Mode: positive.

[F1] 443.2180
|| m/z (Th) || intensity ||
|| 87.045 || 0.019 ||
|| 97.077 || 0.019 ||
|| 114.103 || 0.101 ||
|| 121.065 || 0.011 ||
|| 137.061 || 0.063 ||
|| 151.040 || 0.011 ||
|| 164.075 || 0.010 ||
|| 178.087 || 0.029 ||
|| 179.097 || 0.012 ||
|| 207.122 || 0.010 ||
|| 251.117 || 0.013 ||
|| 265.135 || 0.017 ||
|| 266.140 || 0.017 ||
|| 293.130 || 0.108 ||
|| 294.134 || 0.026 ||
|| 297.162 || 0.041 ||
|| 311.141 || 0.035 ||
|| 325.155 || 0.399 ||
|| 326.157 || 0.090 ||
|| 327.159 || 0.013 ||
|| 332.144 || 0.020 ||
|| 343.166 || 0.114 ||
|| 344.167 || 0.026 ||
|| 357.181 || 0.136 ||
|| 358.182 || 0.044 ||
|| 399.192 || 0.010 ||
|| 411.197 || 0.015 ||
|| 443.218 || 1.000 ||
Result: Formula candidates: C24H31N2O6+ 0.42. Neutral losses: C6H10O4 to 297.162. tR 3.9 min.

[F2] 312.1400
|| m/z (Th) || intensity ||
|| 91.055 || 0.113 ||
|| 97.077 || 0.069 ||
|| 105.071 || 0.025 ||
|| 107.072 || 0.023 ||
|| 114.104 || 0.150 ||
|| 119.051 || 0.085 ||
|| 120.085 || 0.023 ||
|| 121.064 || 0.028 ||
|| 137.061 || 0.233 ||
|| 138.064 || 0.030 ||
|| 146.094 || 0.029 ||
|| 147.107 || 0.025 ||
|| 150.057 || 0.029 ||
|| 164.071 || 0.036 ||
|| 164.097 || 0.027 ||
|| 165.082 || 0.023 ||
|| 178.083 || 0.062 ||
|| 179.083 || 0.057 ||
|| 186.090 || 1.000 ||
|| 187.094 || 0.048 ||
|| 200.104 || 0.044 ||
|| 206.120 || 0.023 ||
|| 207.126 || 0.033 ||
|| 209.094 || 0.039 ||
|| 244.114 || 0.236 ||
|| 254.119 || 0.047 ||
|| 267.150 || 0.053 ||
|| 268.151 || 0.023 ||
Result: Small ions: 97.077 C5H9N2+, 91.055 C7H7+. tR 3.9 min.

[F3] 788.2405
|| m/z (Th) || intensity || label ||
|| 114.103 || 0.143 ||  ||
|| 137.059 || 0.024 ||  ||
|| 480.129 || 1.000 || C22H24O12+• ||
|| 481.134 || 0.249 ||  ||
|| 482.137 || 0.046 ||  ||
|| 642.182 || 0.330 ||  ||
|| 643.186 || 0.104 ||  ||
|| 644.195 || 0.023 ||  ||
|| 788.235 || 0.098 || C37H42NO18+ precursor ||
Result: Ion formula probably C37H42NO18+. This ion alone may not settle the call. tR 3.9 min.

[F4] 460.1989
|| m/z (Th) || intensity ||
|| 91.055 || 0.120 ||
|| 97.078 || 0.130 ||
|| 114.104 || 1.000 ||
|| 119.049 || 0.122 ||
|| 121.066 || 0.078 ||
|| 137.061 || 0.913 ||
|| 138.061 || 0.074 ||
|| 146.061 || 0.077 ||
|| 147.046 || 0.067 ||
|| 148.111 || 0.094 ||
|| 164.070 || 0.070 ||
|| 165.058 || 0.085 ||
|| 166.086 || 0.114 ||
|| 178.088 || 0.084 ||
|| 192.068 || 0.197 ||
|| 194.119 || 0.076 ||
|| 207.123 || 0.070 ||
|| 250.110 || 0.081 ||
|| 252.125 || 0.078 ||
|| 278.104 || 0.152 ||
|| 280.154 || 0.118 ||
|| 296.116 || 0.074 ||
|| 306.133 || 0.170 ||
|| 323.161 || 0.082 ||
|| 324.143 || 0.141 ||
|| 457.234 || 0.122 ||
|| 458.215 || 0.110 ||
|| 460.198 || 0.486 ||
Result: Small ions: 121.066 C8H9O+, 91.055 C7H7+. tR 4.0 min.

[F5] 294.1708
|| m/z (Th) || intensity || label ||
|| 120.082 || 0.070 || C8H10N+ ||
|| 137.060 || 0.023 ||  ||
|| 148.077 || 0.372 || C9H10NO+ ||
|| 149.079 || 0.036 ||  ||
|| 178.087 || 0.023 ||  ||
|| 180.103 || 1.000 || C10H14NO2+ ||
|| 181.107 || 0.074 ||  ||
|| 294.171 || 0.411 || C16H24NO4+ precursor ||
Result: Ion formula probably C16H24NO4+. tR 4.0 min.

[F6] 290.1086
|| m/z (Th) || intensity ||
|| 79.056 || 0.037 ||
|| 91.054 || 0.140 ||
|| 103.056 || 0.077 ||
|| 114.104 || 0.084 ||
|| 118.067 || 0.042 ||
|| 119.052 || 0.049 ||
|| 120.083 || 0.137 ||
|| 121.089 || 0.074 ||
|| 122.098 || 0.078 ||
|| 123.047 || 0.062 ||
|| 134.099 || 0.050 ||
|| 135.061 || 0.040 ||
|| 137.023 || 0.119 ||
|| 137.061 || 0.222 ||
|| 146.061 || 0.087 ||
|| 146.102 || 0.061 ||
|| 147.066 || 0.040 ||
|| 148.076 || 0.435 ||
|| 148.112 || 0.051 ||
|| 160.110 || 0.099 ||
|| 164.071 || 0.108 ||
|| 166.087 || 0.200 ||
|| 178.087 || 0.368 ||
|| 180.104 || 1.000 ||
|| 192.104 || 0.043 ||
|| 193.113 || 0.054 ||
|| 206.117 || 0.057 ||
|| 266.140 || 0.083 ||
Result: Small ions: 122.098 C8H12N+. tR 4.0 min.

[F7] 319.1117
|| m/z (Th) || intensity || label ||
|| 72.081 || 0.064 || C4H10N+ ||
|| 91.055 || 0.149 || C7H7+ ||
|| 97.077 || 0.319 || C5H9N2+ ||
|| 114.103 || 0.447 ||  ||
|| 118.065 || 0.159 ||  ||
|| 119.050 || 0.141 || C8H7O+ ||
|| 120.081 || 0.106 || C8H10N+ ||
|| 121.065 || 0.108 || C8H9O+ ||
|| 122.101 || 0.059 ||  ||
|| 130.080 || 0.060 ||  ||
|| 137.025 || 0.133 ||  ||
|| 137.060 || 0.614 ||  ||
|| 138.065 || 0.076 ||  ||
|| 146.061 || 0.552 || C9H8NO+ ||
|| 146.097 || 0.069 || C10H12N+ ||
|| 163.040 || 0.110 || C9H7O3+ ||
|| 164.072 || 0.463 || C9H10NO2+ ||
|| 178.087 || 1.000 || C10H12NO2+ ||
|| 179.088 || 0.084 ||  ||
|| 225.077 || 0.098 ||  ||
|| 232.135 || 0.073 || C14H18NO2+ ||
|| 268.099 || 0.115 || C16H14NO3+ ||
|| 272.093 || 0.101 ||  ||
|| 286.109 || 0.149 ||  ||
|| 300.121 || 0.071 ||  ||
|| 302.043 || 0.063 ||  ||
|| 303.050 || 0.445 ||  ||
|| 304.052 || 0.094 ||  ||
Result: Ion formula probably C16H19N2O3S+. tR 4.0 min.

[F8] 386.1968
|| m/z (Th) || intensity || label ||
|| 87.045 || 0.060 || C4H7O2+ ||
|| 91.056 || 0.033 ||  ||
|| 97.077 || 0.030 ||  ||
|| 107.050 || 0.021 ||  ||
|| 114.103 || 0.093 ||  ||
|| 119.050 || 0.045 || C8H7O+ ||
|| 120.082 || 0.040 || C8H10N+ ||
|| 121.066 || 0.022 ||  ||
|| 121.087 || 0.021 ||  ||
|| 137.061 || 0.170 ||  ||
|| 148.076 || 0.062 || C9H10NO+ ||
|| 151.039 || 0.024 ||  ||
|| 165.079 || 0.092 || C9H11NO2+• ||
|| 166.086 || 0.024 ||  ||
|| 178.088 || 0.047 || C10H12NO2+ ||
|| 179.094 || 0.045 ||  ||
|| 180.102 || 0.255 ||  ||
|| 181.107 || 0.027 ||  ||
|| 193.112 || 0.021 ||  ||
|| 206.116 || 0.031 ||  ||
|| 207.128 || 0.024 ||  ||
|| 264.124 || 0.027 ||  ||
|| 265.128 || 0.028 ||  ||
|| 266.140 || 0.040 || C14H20NO4+ ||
|| 268.132 || 0.068 ||  ||
|| 300.160 || 0.781 || C18H22NO3+ ||
|| 301.163 || 0.133 ||  ||
|| 386.197 || 1.000 || C22H28NO5+ precursor ||
Result: Ion formula probably C22H28NO5+. tR 4.2 min.

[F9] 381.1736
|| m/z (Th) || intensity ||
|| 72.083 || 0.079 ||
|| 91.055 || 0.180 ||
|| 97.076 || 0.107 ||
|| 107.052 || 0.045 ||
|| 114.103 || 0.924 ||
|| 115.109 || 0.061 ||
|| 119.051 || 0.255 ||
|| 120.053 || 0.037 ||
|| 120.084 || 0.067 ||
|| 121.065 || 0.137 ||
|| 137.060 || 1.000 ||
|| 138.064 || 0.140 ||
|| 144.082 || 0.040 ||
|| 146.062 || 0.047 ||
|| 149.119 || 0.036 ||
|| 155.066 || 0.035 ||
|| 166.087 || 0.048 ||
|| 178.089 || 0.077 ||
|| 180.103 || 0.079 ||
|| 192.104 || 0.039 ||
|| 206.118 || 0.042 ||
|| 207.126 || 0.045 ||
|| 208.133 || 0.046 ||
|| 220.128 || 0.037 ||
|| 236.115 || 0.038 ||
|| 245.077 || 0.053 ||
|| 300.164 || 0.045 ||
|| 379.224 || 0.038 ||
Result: Small ions: 97.076 C5H9N2+, 91.055 C7H7+. Often a marker: 91.055 (benzyl or tropylium); isomers are possible. tR 4.2 min.

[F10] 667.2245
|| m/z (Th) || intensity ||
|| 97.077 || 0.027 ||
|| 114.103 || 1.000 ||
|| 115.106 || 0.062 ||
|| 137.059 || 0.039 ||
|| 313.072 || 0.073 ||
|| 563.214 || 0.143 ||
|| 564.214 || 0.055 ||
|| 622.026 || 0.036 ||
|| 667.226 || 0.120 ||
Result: Composition C31H39O16+; not identified further. This ion alone may not settle the call. tR 4.2 min.

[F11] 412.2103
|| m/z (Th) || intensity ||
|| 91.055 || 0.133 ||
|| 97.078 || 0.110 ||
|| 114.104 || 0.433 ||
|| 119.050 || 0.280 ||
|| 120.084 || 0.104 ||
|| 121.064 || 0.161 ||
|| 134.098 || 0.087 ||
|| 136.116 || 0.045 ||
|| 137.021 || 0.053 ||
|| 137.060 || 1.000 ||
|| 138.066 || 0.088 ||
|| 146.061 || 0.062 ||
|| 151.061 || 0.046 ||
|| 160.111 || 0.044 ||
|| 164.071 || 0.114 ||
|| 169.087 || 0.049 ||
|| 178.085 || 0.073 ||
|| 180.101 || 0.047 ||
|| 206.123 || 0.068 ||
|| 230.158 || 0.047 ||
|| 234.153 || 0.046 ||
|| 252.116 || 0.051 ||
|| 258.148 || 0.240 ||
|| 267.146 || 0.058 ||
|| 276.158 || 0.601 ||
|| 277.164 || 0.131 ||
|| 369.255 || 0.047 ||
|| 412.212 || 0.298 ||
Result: Small ions: 134.098 C9H12N+, 91.055 C7H7+. tR 4.4 min.

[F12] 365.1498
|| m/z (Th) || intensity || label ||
|| 91.056 || 0.017 ||  ||
|| 114.103 || 0.027 ||  ||
|| 119.049 || 0.017 ||  ||
|| 120.082 || 0.012 || C8H10N+ ||
|| 121.066 || 0.027 || C8H9O+ ||
|| 137.061 || 0.066 ||  ||
|| 164.069 || 0.012 ||  ||
|| 167.071 || 0.010 || C9H11O3+ ||
|| 246.121 || 0.010 ||  ||
|| 261.137 || 0.011 ||  ||
|| 277.095 || 0.010 ||  ||
|| 289.132 || 0.011 ||  ||
|| 291.113 || 0.037 || C18H15N2O2+ ||
|| 292.119 || 0.036 ||  ||
|| 293.126 || 0.022 ||  ||
|| 305.128 || 0.052 ||  ||
|| 306.139 || 0.035 || C19H18N2O2+• ||
|| 307.140 || 0.020 ||  ||
|| 309.160 || 0.016 || C19H21N2O2+ ||
|| 319.146 || 0.103 || C20H19N2O2+ ||
|| 320.150 || 0.031 ||  ||
|| 321.159 || 0.112 ||  ||
|| 322.164 || 0.024 ||  ||
|| 333.125 || 0.025 || C20H17N2O3+ ||
|| 337.158 || 0.083 || C20H21N2O3+ ||
|| 338.161 || 0.017 ||  ||
|| 347.140 || 0.012 || C21H19N2O3+ ||
|| 365.150 || 1.000 || C21H21N2O4+ precursor ||
Result: Ion formula probably C21H21N2O4+. tR 4.4 min.

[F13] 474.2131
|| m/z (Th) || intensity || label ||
|| 91.056 || 0.086 ||  ||
|| 107.051 || 0.071 ||  ||
|| 114.104 || 0.732 ||  ||
|| 119.052 || 0.122 ||  ||
|| 120.082 || 0.073 || C8H10N+ ||
|| 121.066 || 0.207 || C8H9O+ ||
|| 122.097 || 0.083 || C8H12N+ ||
|| 137.060 || 1.000 ||  ||
|| 138.065 || 0.100 ||  ||
|| 147.046 || 0.114 ||  ||
|| 164.071 || 0.138 || C9H10NO2+ ||
|| 165.056 || 0.070 || C9H9O3+ ||
|| 166.084 || 0.064 ||  ||
|| 178.087 || 0.140 || C10H12NO2+ ||
|| 179.090 || 0.074 ||  ||
|| 180.101 || 0.090 ||  ||
|| 192.102 || 0.083 ||  ||
|| 194.114 || 0.087 ||  ||
|| 251.110 || 0.067 ||  ||
|| 252.121 || 0.090 ||  ||
|| 294.170 || 0.099 ||  ||
|| 295.158 || 0.065 ||  ||
|| 320.147 || 0.158 ||  ||
|| 338.168 || 0.106 ||  ||
|| 357.178 || 0.066 ||  ||
|| 371.194 || 0.063 ||  ||
|| 472.222 || 0.154 ||  ||
|| 474.207 || 0.325 ||  ||
Result: Ion formula probably C25H32NO8+. tR 4.4 min.

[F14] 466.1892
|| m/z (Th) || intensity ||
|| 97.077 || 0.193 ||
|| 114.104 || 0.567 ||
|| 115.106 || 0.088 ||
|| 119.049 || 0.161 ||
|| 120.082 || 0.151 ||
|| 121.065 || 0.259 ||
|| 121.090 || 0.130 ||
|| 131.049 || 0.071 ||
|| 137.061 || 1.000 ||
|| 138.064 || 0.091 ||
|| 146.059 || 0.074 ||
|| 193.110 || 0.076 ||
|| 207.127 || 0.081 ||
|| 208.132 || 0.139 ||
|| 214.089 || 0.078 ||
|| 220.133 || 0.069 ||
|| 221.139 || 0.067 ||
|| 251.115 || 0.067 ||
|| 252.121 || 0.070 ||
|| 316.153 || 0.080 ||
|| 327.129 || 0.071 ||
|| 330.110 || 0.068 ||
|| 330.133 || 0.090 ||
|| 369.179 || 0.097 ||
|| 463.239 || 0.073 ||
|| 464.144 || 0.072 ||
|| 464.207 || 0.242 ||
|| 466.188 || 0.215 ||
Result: Small ions: 120.082 C8H10N+. Often a marker: 120.082 (phenylalanine immonium); isomers are possible. tR 4.5 min.

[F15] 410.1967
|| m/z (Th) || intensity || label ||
|| 91.055 || 0.029 || C7H7+ ||
|| 114.103 || 0.040 ||  ||
|| 119.051 || 0.048 || C8H7O+ ||
|| 120.082 || 0.015 ||  ||
|| 121.064 || 0.018 ||  ||
|| 121.089 || 0.039 ||  ||
|| 134.095 || 0.015 ||  ||
|| 137.060 || 0.291 ||  ||
|| 138.063 || 0.028 ||  ||
|| 145.089 || 0.035 ||  ||
|| 158.096 || 0.027 || C11H12N+ ||
|| 170.107 || 0.022 ||  ||
|| 172.113 || 0.263 || C12H14N+ ||
|| 173.116 || 0.028 ||  ||
|| 186.099 || 0.024 ||  ||
|| 186.129 || 0.200 || C13H16N+ ||
|| 187.136 || 0.101 ||  ||
|| 198.129 || 0.015 ||  ||
|| 200.142 || 0.025 ||  ||
|| 214.122 || 0.094 ||  ||
|| 215.131 || 0.079 || C14H17NO+• ||
|| 228.138 || 0.053 ||  ||
|| 230.153 || 0.059 ||  ||
|| 246.151 || 0.014 ||  ||
|| 256.134 || 0.056 || C16H18NO2+ ||
|| 274.145 || 0.541 || C16H20NO3+ ||
|| 275.149 || 0.098 ||  ||
|| 410.196 || 1.000 || C24H28NO5+ precursor ||
Result: Ion formula probably C24H28NO5+. tR 4.5 min.

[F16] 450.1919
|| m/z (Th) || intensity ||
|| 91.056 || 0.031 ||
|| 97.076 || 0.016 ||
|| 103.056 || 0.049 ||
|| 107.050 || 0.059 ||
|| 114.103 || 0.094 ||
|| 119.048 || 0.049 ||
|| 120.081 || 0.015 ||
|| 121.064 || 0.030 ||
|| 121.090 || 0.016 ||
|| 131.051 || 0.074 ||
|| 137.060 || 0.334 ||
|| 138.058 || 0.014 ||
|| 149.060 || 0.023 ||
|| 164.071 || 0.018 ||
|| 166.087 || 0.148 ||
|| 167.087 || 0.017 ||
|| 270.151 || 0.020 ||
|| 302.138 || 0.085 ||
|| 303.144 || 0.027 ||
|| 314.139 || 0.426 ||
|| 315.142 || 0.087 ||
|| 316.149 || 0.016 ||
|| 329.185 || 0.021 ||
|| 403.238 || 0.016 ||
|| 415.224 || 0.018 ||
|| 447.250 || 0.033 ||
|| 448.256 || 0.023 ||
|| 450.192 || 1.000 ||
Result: Small ions: 114.103 C5H12N3+, 107.050 C7H7O+. tR 4.5 min.

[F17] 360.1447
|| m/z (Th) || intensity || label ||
|| 91.056 || 0.098 ||  ||
|| 107.051 || 0.024 ||  ||
|| 114.104 || 0.045 ||  ||
|| 119.050 || 0.193 || C8H7O+ ||
|| 120.083 || 0.032 ||  ||
|| 121.066 || 0.049 || C8H9O+ ||
|| 137.060 || 1.000 ||  ||
|| 138.064 || 0.041 ||  ||
|| 146.059 || 0.025 ||  ||
|| 148.077 || 0.065 || C9H10NO+ ||
|| 165.055 || 0.026 ||  ||
|| 167.071 || 0.083 || C9H11O3+ ||
|| 174.057 || 0.025 ||  ||
|| 178.086 || 0.042 || C10H12NO2+ ||
|| 180.102 || 0.257 || C10H14NO2+ ||
|| 181.106 || 0.024 ||  ||
|| 192.065 || 0.101 ||  ||
|| 206.081 || 0.477 || C11H12NO3+ ||
|| 207.086 || 0.078 ||  ||
|| 209.082 || 0.032 ||  ||
|| 224.094 || 0.052 || C11H14NO4+ ||
|| 360.147 || 0.173 || C19H22NO6+ precursor ||
Result: Likely formula C19H21NO6 ([M+H]+, ion C19H22NO6+). tR 4.5 min.

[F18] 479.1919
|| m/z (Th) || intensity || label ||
|| 91.055 || 0.050 || C7H7+ ||
|| 97.075 || 0.041 ||  ||
|| 114.103 || 0.231 ||  ||
|| 119.051 || 0.198 ||  ||
|| 120.080 || 0.097 ||  ||
|| 121.067 || 0.076 ||  ||
|| 131.051 || 0.035 ||  ||
|| 137.060 || 0.601 ||  ||
|| 138.063 || 0.074 ||  ||
|| 146.097 || 0.034 ||  ||
|| 147.045 || 1.000 || C9H7O2+ ||
|| 148.050 || 0.132 ||  ||
|| 164.070 || 0.046 ||  ||
|| 165.056 || 0.046 || C9H9O3+ ||
|| 166.087 || 0.057 ||  ||
|| 178.084 || 0.038 ||  ||
|| 192.100 || 0.039 ||  ||
|| 208.136 || 0.035 ||  ||
|| 234.148 || 0.036 ||  ||
|| 251.116 || 0.035 ||  ||
|| 252.122 || 0.056 ||  ||
|| 271.147 || 0.062 ||  ||
|| 285.159 || 0.041 ||  ||
|| 288.123 || 0.042 ||  ||
|| 291.086 || 0.036 ||  ||
|| 309.099 || 0.050 || C15H17O7+ ||
|| 407.199 || 0.045 ||  ||
|| 477.254 || 0.034 ||  ||
Result: Likely formula C24H30O10 ([M+H]+, ion C24H31O10+). tR 4.5 min.

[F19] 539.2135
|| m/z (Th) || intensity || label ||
|| 93.071 || 0.256 || C7H9+ ||
|| 107.086 || 0.100 || C8H11+ ||
|| 109.027 || 0.067 ||  ||
|| 114.104 || 0.135 ||  ||
|| 119.086 || 0.066 || C9H11+ ||
|| 121.066 || 0.132 || C8H9O+ ||
|| 121.102 || 1.000 || C9H13+ ||
|| 122.106 || 0.128 ||  ||
|| 131.087 || 0.098 || C10H11+ ||
|| 137.060 || 0.266 ||  ||
|| 139.113 || 0.065 || C9H15O+ ||
|| 149.097 || 0.940 || C10H13O+ ||
|| 150.099 || 0.143 ||  ||
|| 151.040 || 0.734 || C8H7O3+ ||
|| 167.107 || 0.153 || C10H15O2+ ||
|| 193.049 || 0.146 ||  ||
|| 211.061 || 0.148 || C10H11O5+ ||
|| 293.139 || 0.248 || C16H21O5+ ||
|| 311.149 || 0.235 || C16H23O6+ ||
|| 312.150 || 0.061 ||  ||
|| 416.135 || 0.079 ||  ||
|| 418.093 || 0.063 ||  ||
|| 450.121 || 0.205 || C21H22O11+• ||
|| 451.123 || 0.075 ||  ||
|| 536.155 || 0.444 ||  ||
|| 536.230 || 0.096 ||  ||
|| 537.160 || 0.237 ||  ||
|| 537.226 || 0.076 ||  ||
Result: Likely formula C26H34O12 ([M+H]+, ion C26H35O12+). tR 4.5 min.

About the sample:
Source given for the study: food metagenome
Acquired on: maXis
Setting: solid material, frozen
Extract: ethanol-water (19:1)
Method: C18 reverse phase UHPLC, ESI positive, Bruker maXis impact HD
Material: Olives_NFS
Food category: food_source_plant
Study: GFOP - Food - Beverage - Data set 1
Accession: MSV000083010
